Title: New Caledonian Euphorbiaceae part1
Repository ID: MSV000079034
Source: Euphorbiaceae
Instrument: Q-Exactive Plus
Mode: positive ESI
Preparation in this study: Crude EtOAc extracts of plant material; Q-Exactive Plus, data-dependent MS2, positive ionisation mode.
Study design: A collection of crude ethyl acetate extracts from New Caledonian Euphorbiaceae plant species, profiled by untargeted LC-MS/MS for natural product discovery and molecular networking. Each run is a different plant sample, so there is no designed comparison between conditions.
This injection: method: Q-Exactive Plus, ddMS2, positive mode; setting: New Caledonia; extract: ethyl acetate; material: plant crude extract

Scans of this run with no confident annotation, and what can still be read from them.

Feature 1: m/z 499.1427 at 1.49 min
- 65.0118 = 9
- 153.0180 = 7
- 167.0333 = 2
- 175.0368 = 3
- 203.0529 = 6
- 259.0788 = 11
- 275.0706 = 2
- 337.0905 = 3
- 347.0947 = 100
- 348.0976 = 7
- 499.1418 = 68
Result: Formula: undetermined. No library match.

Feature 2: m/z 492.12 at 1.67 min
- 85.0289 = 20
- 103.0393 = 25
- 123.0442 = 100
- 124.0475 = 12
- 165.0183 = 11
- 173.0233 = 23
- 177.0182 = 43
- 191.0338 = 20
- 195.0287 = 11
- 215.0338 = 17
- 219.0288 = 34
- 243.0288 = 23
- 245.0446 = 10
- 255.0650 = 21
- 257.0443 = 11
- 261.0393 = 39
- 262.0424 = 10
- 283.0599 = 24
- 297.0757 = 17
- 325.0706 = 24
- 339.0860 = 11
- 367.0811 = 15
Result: Small ions: 123.0442 C7H7O2+, 103.0393 C4H7O3+, 85.0289 C4H5O2+. Formula: undetermined. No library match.

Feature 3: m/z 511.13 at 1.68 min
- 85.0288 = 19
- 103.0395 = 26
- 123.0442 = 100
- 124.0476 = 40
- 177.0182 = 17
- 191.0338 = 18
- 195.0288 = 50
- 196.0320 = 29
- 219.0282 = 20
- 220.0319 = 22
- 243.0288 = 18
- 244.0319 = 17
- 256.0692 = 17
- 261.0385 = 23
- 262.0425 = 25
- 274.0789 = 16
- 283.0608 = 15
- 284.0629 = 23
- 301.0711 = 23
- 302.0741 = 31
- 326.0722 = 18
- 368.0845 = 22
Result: Small ions: 123.0442 C7H7O2+, 103.0395 C4H7O3+, 85.0288 C4H5O2+. Formula: undetermined. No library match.

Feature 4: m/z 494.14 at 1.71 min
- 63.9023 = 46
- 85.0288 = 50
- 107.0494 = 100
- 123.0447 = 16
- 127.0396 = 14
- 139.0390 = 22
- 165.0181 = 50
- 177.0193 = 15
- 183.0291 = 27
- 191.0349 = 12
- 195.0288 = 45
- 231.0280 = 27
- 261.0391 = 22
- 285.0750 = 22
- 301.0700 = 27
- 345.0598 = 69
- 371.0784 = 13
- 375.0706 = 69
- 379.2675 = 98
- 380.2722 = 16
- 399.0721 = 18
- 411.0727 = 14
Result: Small ions: 139.0390 C7H7O3+, 127.0396 C6H7O3+, 123.0447 C7H7O2+, 107.0494 C7H7O+, 85.0288 C4H5O2+. Formula: undetermined. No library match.

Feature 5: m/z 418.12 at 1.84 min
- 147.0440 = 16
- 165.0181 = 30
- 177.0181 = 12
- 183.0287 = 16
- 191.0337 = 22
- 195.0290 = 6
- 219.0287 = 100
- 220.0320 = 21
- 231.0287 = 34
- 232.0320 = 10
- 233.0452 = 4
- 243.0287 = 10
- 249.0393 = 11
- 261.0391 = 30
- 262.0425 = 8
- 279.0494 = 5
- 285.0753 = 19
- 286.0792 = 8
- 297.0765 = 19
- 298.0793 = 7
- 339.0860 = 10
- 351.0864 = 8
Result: Likely metal adduct ion. Confidence 0.66.

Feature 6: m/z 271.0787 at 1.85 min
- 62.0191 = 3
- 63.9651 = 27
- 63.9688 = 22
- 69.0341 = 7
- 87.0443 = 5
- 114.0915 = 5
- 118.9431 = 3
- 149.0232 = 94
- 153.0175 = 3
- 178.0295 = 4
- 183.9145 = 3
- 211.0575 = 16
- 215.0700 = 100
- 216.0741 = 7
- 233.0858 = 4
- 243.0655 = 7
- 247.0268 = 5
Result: Small ions: 69.0341 C4H5O+. Formula: undetermined. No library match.

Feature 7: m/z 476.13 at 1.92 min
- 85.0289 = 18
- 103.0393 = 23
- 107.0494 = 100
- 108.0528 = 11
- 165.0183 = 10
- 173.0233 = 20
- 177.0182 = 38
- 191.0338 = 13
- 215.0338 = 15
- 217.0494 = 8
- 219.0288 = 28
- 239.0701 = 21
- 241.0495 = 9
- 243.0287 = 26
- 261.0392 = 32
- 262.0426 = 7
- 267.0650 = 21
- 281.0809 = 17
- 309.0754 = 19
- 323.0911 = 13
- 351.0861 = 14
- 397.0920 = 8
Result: Small ions: 107.0494 C7H7O+, 103.0393 C4H7O3+, 85.0289 C4H5O2+. Formula: undetermined. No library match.

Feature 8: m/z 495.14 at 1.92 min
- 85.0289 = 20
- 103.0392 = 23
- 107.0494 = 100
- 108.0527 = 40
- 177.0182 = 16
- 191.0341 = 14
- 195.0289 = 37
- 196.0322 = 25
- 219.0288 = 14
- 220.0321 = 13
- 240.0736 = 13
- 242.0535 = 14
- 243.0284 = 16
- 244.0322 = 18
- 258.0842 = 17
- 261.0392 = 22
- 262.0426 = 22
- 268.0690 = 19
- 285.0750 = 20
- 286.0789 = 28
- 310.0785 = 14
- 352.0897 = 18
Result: Ion formula probably C23H25O12+. What was isolated is the M+2 isotope of that ion. Confidence 0.61.
